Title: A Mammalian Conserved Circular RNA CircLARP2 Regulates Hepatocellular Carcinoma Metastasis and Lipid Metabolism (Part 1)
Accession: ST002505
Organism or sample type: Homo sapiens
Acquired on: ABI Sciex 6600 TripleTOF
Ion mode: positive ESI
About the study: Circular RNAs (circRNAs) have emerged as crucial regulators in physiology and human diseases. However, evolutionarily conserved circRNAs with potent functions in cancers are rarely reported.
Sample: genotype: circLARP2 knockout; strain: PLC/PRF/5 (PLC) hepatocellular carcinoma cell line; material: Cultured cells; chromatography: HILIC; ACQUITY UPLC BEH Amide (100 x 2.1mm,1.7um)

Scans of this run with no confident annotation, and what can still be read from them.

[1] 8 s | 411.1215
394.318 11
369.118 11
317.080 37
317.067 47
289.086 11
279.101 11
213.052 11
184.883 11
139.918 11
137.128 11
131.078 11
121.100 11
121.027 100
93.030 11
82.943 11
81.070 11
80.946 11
Tentative formulas, best first: C18H23N2O7S+ (62% of fragment height). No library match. The spectrum may be mixed.

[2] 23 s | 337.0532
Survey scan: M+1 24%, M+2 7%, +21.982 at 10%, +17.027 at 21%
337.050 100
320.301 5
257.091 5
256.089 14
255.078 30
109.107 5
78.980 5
Ion formula probably C19H13O4S+.
Possible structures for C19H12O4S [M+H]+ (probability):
  O=S1(=O)OC2(c3ccccc3Oc3ccccc32)c2ccccc21: 42%
  other: 58%
Peak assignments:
  337.050 C19H13O4S+ (precursor)
  255.078 C19H11O+ (loss of H2O3S)

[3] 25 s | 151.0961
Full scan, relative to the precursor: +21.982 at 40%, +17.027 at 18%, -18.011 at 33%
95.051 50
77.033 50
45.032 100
Ion formula probably C6H15O4+.
Possible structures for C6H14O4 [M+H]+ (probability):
  Triethylene glycol, OCCOCCOCCO: 10%
  other: 90%
Peak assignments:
  45.032 C2H5O+

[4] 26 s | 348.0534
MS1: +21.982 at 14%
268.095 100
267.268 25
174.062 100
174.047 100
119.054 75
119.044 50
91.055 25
Losses from the precursor: SO3 to 268.095. Small ions: 91.055 C7H7+. Commonly read as 91.055 (benzyl or tropylium), though other structures fit. No confident formula. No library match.

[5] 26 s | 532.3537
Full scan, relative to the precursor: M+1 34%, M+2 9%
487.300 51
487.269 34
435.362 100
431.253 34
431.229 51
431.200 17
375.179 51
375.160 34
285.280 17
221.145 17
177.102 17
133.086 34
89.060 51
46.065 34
Small ions: 89.060 C4H9O2+, 46.065 C2H8N+. Commonly read as 89.060 (polyethylene glycol unit), though other structures fit. No confident formula. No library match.

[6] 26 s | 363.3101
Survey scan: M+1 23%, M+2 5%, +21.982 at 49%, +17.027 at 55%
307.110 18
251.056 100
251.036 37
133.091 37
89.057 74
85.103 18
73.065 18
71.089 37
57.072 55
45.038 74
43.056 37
Ion formula C20H43O5+; adduct and structure open. Much of the strong signal is not assigned to this ion.

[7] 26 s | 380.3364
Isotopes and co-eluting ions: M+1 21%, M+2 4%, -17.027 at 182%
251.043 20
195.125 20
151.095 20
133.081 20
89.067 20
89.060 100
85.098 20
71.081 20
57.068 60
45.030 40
Ion formula C20H46NO5+; adduct and structure open. Another ion of the same compound would help confirm this. Much of the strong signal is not assigned to this ion.

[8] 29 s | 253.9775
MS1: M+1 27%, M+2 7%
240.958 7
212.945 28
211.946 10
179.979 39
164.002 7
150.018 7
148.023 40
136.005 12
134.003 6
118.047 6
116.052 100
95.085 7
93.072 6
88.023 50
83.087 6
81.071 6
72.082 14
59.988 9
Losses from the precursor: C2H2O3 to 179.979. No confident formula. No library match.

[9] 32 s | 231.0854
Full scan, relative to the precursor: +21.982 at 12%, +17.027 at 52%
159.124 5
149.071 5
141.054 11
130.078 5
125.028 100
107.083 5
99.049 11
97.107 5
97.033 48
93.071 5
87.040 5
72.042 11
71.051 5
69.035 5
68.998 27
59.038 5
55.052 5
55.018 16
Ion formula probably C10H15O6+. Much of the strong signal is not assigned to this ion.

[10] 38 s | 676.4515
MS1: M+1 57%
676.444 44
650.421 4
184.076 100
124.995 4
Ion formula probably C35H67NO9P+.
Peak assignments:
  184.076 C12H10NO+

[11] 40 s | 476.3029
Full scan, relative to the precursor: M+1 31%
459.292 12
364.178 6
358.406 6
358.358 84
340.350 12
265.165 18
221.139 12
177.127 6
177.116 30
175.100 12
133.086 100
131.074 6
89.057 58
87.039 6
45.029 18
Ion formula probably C20H46NO11+. Much of the strong signal is not assigned to this ion.

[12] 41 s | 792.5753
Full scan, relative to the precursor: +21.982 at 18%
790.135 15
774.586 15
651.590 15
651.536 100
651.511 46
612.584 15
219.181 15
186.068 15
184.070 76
Ion formula probably C42H83NO10P+.

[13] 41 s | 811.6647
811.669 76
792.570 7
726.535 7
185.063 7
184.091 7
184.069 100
Ion formula probably C47H92N2O6P+.

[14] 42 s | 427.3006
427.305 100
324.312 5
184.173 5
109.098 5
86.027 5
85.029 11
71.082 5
[M+Na]+ of C22H44O6; a weak lead is 2-hexadecoxy-6-(hydroxymethyl)oxane-3,4,5-triol, CCCCCCCCCCCCCCCCOC1OC(CO)C(O)C(O)C1O or something close to it.

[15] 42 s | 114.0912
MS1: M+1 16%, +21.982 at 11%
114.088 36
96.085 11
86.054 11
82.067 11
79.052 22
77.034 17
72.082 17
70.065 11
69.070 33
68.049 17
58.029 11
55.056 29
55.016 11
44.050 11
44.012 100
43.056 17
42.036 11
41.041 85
Ion formula C6H12NO+; adduct and structure open. This scan alone may not settle the call.

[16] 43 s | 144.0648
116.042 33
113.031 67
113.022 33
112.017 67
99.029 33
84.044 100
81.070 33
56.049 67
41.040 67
[M+H]+ of C6H9NO3, probably Methyl L-pyroglutamate, COC(=O)C1CCC(O)=N1.
Possible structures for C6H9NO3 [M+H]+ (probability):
  Methyl L-pyroglutamate, COC(=O)C1CCC(O)=N1: 72%
  other: 28%
Peak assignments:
  84.044 C4H6NO+ (*C1CCC(O)=N1)
  56.049 C3H6N+ (loss of C3H4O3)
  41.040 C3H5+

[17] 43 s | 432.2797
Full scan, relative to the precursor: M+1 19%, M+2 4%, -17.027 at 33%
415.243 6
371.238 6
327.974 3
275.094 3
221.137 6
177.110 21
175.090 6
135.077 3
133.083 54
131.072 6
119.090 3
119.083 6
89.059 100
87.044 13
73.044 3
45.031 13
[M+NH4]+ of C18H38O10, probably Nonaethylene glycol, OCCOCCOCCOCCOCCOCCOCCOCCOCCO. Class: Organooxygen compounds. This scan alone may not settle the call.
Possible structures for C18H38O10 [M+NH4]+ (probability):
  Nonaethylene glycol, OCCOCCOCCOCCOCCOCCOCCOCCOCCO: 75%
  other: 25%
Peak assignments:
  221.137 C10H21O5+ (*CCOCCOCCOCCOCCO)
  89.059 C4H9O2+ (*CCOCCO)
  87.044 C4H7O2+

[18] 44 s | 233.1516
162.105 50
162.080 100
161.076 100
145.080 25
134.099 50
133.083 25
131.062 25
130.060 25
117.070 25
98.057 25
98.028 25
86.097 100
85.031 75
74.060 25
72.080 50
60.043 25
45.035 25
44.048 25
Small ions: 86.097 C5H12N+, 74.060 C3H8NO+, 72.080 C4H10N+. Commonly read as 86.097 (leucine or isoleucine immonium), though other structures fit. No confident formula. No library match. The spectrum may be mixed.

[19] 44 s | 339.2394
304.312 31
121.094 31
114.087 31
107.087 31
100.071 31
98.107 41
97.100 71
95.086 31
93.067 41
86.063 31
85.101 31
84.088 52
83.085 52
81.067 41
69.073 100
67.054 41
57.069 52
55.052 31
Small ions: 97.100 C7H13+, 95.086 C7H11+, 85.101 C6H13+, 83.085 C6H11+, 57.069 C4H9+. No confident formula. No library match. The spectrum may be mixed.

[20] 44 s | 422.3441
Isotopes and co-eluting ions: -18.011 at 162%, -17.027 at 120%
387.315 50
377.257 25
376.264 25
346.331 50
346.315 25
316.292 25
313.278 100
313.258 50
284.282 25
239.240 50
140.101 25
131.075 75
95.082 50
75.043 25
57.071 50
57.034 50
Small ions: 75.043 C3H7O2+, 57.071 C4H9+, 57.034 C3H5O+. Tentative formulas, best first: C26H48NOS+ (43% of fragment height). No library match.

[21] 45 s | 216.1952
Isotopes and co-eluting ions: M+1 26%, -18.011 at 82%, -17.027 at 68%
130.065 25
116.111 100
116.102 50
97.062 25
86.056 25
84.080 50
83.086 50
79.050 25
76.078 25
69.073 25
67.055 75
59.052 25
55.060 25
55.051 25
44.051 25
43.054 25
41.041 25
Ion formula probably C12H26NO2+. Much of the strong signal is not assigned to this ion.

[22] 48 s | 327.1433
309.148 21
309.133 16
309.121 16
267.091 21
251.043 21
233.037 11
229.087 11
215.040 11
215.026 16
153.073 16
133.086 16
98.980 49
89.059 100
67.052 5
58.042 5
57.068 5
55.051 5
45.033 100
Ion formula probably C14H24NaO7+. This spectrum alone may not be enough to confirm it. The spectrum may be mixed.
Peak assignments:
  309.133 C14H22NaO6+ (loss of H2O)
  133.086 C6H13O3+
  89.059 C4H9O2+
  45.033 C2H5O+

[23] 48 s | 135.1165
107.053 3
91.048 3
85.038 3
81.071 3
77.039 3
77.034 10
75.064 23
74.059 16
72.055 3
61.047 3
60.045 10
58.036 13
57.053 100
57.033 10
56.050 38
No confident formula. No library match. The spectrum may be mixed.

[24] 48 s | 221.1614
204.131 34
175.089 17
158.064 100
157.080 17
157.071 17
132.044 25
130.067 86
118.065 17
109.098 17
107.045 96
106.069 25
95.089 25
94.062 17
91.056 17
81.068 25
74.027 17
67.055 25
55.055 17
Small ions: 67.055 C5H7+, 55.055 C4H7+. No confident formula. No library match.

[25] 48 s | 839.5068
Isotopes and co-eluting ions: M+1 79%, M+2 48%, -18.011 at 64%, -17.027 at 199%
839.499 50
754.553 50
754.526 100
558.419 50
Ion formula probably C48H72KN4O6+. Another ion of the same compound would help confirm this.
Peak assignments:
  839.499 C48H72KN4O6+ (precursor)
  754.553 C48H72N3O4+ (loss of KNO2)
